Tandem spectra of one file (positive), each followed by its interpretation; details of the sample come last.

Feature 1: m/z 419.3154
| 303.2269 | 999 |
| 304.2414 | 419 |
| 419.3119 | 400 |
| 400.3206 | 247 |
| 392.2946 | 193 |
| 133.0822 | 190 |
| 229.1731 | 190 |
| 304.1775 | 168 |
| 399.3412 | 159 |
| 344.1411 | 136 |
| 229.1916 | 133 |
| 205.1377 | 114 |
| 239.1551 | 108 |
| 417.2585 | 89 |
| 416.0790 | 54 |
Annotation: Best ion formula, uncertain: C24H44NaO4+. Another ion of the same compound would help confirm this. Some main peaks are unassigned, so the spectrum may be mixed. Elutes at 8.1 min.

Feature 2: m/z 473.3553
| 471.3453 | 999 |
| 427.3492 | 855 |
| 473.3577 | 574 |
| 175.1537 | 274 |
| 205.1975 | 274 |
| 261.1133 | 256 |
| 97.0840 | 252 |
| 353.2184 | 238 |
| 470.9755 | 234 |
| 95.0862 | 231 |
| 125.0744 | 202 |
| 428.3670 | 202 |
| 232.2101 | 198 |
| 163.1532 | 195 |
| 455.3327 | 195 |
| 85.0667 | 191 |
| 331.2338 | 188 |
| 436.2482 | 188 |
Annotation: Mass differences fit CH2O2 to 427.3492. Small ions: 95.0862 C7H11+. Elutes at 8.0 min.

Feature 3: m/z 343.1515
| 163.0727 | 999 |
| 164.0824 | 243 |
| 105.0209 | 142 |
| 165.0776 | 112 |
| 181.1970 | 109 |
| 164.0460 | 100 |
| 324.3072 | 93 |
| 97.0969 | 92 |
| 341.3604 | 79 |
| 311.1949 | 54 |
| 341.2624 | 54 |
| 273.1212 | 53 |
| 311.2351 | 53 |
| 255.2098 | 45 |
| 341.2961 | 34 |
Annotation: Best ion formula, uncertain: C20H23O5+. Some main peaks are unassigned, so the spectrum may be mixed. Elutes at 8.1 min.

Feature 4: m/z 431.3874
| 413.3806 | 999 | = C29H49O+ (loss of H2O)
| 414.3770 | 377 |
| 395.3679 | 254 | = C29H47+ (loss of 2 H2O)
| 431.3811 | 166 |
| 159.1097 | 120 |
| 429.3350 | 113 |
| 415.3926 | 106 |
| 259.2060 | 93 | = C18H27O+
| 395.3290 | 93 |
| 256.2233 | 72 |
| 258.1993 | 68 |
| 413.2019 | 67 |
| 429.2862 | 63 |
| 311.2814 | 61 |
| 97.0660 | 58 | = C6H9O+
| 415.3618 | 58 | = C28H47O2+ (loss of CH4)
| 177.1303 | 57 |
| 178.1270 | 55 |
Annotation: Best ion formula, uncertain: C29H51O2+. Elutes at 7.9 min.

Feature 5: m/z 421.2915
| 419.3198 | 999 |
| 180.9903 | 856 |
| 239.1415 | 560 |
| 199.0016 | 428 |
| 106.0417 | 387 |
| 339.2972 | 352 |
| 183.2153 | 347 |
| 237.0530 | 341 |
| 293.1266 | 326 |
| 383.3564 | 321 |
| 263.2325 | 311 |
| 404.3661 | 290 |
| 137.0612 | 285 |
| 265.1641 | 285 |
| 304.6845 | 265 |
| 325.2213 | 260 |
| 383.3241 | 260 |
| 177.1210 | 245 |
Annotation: The ion is C23H42NaO5+. Another ion of the same compound would help confirm this. Some main peaks are unassigned, so the spectrum may be mixed. Elutes at 7.8 min.

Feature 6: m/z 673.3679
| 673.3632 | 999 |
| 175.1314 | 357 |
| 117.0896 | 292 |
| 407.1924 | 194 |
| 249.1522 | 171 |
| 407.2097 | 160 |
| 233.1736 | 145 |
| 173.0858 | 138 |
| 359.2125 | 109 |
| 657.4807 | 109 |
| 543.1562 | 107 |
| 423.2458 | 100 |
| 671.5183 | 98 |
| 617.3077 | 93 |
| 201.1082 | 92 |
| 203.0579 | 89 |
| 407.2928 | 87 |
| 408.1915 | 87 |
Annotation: Mass differences fit C4H8 to 617.3077. Elutes at 8.0 min.

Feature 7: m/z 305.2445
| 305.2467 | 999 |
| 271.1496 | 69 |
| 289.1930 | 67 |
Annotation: The ion is C18H34NaO2+. Another ion of the same compound would help confirm this. Elutes at 7.8 min.

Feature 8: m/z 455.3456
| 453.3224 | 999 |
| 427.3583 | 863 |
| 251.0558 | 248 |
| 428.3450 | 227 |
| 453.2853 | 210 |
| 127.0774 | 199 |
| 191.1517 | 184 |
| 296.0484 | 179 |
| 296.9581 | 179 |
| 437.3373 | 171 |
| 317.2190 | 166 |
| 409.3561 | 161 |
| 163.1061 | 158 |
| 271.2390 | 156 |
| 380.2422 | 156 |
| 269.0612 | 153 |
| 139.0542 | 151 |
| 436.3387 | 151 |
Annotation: Mass differences fit H2O to 437.3373. Small ions: 163.1061 C6H15N2O3+. Elutes at 8.0 min.

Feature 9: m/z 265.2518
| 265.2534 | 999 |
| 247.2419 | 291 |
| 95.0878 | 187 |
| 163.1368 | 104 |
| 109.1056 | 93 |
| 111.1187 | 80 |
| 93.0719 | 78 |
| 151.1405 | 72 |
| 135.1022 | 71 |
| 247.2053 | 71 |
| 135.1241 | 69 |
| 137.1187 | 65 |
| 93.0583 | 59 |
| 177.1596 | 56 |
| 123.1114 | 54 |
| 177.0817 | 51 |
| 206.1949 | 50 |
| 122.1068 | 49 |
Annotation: Best ion formula, uncertain: C18H33O+. Elutes at 7.7 min.

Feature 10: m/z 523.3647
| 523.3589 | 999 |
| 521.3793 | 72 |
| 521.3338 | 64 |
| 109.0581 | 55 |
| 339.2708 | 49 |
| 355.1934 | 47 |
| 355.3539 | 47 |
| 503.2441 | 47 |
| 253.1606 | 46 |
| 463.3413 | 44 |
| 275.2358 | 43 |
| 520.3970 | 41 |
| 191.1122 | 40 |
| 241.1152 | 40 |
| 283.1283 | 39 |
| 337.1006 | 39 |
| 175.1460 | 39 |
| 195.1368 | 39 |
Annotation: Best ion formula, uncertain: C28H52NaO7+. Another ion of the same compound would help confirm this. Elutes at 7.8 min.

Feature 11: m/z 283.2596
| 265.2502 | 999 | = C18H33O+ (loss of H2O)
| 247.2374 | 464 |
| 97.1032 | 279 |
| 181.1578 | 241 | = C12H21O+
| 195.1725 | 228 | = C13H23O+ (loss of C5H12O)
| 95.0821 | 184 |
| 283.2629 | 182 | = precursor
| 121.0993 | 179 |
| 163.1487 | 175 |
| 107.0863 | 158 | = C8H11+
| 266.2598 | 157 |
| 125.0968 | 139 | = C8H13O+
| 177.1599 | 134 |
| 129.0844 | 128 |
| 143.1059 | 125 | = C8H15O2+
| 185.1547 | 125 | = C11H21O2+ (loss of C7H14)
| 139.1006 | 123 |
| 170.1277 | 118 |
Annotation: Best ion formula, uncertain: C18H35O2+. Likely class: Fatty Acyls. Elutes at 7.7 min.

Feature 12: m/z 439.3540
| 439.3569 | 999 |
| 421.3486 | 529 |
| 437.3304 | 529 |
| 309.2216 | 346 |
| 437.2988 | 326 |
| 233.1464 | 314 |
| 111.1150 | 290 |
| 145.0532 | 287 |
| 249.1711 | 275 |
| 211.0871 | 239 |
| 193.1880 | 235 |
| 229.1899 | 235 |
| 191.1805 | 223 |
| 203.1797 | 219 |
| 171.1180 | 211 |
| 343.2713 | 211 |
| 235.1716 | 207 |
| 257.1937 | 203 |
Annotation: Best ion formula, uncertain: C30H47O2+. This scan alone may not settle the call. Some main peaks are unassigned, so the spectrum may be mixed. Elutes at 7.9 min.

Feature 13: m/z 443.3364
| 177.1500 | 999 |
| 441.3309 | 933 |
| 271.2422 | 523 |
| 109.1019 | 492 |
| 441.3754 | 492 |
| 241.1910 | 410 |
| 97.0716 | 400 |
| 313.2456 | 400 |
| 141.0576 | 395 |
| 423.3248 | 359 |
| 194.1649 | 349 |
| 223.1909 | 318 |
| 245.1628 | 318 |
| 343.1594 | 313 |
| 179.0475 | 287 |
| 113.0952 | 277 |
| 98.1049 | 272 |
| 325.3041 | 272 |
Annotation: Small ions: 109.1019 C8H13+. Elutes at 7.9 min.

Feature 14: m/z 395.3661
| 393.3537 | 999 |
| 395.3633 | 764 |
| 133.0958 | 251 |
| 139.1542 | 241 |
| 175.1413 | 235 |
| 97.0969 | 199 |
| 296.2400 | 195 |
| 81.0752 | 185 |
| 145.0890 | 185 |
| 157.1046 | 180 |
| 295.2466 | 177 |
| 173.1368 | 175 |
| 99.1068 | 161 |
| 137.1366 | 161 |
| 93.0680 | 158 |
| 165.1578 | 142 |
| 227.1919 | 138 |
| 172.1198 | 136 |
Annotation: Best ion formula, uncertain: C29H47+. This scan alone may not settle the call. Some main peaks are unassigned, so the spectrum may be mixed. Elutes at 8.1 min.

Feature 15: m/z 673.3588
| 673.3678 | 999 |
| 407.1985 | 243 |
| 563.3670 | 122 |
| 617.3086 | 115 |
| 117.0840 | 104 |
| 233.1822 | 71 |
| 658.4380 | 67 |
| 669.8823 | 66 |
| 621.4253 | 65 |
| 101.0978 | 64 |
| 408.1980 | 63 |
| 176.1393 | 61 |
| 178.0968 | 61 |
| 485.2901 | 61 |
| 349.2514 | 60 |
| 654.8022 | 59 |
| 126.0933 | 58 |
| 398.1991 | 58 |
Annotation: Mass differences fit C12H20O10 to 349.2514. Small ions: 101.0978 C6H13O+. Elutes at 8.0 min.

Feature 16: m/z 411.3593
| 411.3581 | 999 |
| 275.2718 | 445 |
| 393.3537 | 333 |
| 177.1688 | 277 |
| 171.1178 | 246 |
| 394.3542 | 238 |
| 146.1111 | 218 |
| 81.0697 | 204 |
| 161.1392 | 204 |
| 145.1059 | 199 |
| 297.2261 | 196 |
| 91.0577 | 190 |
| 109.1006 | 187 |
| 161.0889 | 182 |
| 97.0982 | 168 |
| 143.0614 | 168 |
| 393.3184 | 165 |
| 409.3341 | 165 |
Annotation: Small ions: 161.1392 C6H17N4O+. Elutes at 8.0 min.

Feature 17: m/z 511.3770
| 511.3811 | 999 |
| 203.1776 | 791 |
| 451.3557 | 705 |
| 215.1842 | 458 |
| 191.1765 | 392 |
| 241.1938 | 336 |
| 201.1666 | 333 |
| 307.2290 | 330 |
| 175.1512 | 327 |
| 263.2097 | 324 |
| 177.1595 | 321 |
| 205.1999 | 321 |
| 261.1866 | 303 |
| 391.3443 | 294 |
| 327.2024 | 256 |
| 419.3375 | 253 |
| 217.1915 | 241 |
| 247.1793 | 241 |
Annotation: The ion is C33H51O4+. This scan alone may not settle the call. Some main peaks are unassigned, so the spectrum may be mixed. Elutes at 8.1 min.

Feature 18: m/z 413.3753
| 413.3756 | 999 | = precursor
| 395.3663 | 554 | = C29H47+ (loss of H2O)
| 396.3571 | 140 |
| 411.3396 | 111 |
| 201.1654 | 70 | = C15H21+
| 255.2183 | 61 |
| 235.2329 | 57 |
| 159.1136 | 57 |
| 177.1251 | 54 |
| 269.1972 | 51 |
| 297.2549 | 48 | = C22H33+
| 173.1338 | 48 | = C13H17+
| 193.1458 | 44 |
| 202.0640 | 43 |
| 207.2179 | 43 |
| 164.0786 | 41 |
| 105.0599 | 40 |
| 163.1496 | 40 | = C12H19+
Annotation: The ion is C29H49O+. This scan alone may not settle the call. Elutes at 7.9 min.
Chance of each structure for C29H48O [M+H]+: 4,4-dimethyl-8,14-cholestadien-3beta-ol, CC(C)CCCC(C)C1CC=C2C3=C(CCC21C)C1(C)CCC(O)C(C)(C)C1CC3 0.16; 4,4-dimethyl-5alpha-cholesta-8,24-dien-3beta-ol, CC(C)=CCCC(C)C1CCC2C3=C(CCC21C)C1(C)CCC(O)C(C)(C)C1CC3 0.05; CC(C)CCCC(C)C1CCC2C3=CC=C4CCC(O)CCC4(C)C(CCC21C)C3 0.05; not listed 0.74

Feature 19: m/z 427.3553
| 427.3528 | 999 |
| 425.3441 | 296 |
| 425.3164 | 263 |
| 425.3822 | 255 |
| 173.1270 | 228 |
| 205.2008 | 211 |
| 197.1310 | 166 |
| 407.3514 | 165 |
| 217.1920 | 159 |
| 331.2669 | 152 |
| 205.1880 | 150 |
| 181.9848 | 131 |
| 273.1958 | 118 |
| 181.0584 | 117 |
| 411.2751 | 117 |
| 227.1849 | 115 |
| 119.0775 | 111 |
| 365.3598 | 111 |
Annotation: Best ion formula, uncertain: C29H47O2+. This scan alone may not settle the call. Some main peaks are unassigned, so the spectrum may be mixed. Elutes at 8.0 min.

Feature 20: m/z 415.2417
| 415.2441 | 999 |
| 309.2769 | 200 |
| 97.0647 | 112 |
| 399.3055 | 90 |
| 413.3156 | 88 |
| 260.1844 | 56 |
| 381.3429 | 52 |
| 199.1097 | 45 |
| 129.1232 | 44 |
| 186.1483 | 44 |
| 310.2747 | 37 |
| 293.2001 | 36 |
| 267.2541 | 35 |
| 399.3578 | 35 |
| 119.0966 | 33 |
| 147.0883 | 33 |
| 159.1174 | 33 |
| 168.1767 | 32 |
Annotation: Small ions: 168.1767 C11H22N+, 159.1174 C12H15+. Elutes at 7.8 min.

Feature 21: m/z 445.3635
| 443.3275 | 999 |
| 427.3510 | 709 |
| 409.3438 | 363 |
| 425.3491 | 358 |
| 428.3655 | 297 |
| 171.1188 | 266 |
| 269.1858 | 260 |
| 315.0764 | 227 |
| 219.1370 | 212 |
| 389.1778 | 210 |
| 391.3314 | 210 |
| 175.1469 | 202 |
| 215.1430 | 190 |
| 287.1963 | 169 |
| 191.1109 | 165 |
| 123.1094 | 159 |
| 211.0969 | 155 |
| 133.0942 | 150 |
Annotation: Best ion formula, uncertain: C29H49O3+. This scan alone may not settle the call. Elutes at 8.0 min.

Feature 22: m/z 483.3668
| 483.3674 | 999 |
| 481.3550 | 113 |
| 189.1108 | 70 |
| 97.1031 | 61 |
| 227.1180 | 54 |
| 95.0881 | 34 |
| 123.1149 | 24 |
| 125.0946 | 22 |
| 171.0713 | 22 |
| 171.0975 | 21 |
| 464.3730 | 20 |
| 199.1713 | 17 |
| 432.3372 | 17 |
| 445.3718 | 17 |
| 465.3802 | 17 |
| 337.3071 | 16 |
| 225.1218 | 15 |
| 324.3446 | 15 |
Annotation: Best ion formula, uncertain: C28H51O6+. Another ion of the same compound would help confirm this. Elutes at 7.8 min.

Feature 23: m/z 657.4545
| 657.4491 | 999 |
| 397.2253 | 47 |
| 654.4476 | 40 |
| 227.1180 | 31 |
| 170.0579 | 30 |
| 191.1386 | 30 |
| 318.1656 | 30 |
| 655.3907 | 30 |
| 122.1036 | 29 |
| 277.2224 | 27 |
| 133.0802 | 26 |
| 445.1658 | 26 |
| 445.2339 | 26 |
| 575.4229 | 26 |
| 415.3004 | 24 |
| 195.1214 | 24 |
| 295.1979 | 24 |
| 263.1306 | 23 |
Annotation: The ion is C34H66NaO10+. Another ion of the same compound would help confirm this. Elutes at 7.7 min.

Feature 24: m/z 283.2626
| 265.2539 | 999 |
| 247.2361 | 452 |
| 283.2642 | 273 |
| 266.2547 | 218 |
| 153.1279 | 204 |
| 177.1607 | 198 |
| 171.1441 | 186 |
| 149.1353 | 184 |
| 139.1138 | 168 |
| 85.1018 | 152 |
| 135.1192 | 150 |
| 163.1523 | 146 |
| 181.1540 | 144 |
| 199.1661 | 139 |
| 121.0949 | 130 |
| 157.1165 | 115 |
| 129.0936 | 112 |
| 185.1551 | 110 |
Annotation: The ion is C18H35O2+. This scan alone may not settle the call. Some main peaks are unassigned, so the spectrum may be mixed. Elutes at 7.8 min.

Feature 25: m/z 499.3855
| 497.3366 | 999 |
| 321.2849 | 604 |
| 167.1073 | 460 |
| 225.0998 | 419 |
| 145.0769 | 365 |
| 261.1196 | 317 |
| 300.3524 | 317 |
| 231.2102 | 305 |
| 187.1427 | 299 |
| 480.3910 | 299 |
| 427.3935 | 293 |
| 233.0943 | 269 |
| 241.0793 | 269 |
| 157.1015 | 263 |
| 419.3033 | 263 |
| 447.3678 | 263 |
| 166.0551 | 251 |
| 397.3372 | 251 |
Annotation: Unknown. Elutes at 8.0 min.

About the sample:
Sample origin: Homo sapiens
Instrument: maXis
Clinical group: deceased
Material: skin swab
Extract: 80% methanol
Treatment: decomposition of donor body outdoors
Method: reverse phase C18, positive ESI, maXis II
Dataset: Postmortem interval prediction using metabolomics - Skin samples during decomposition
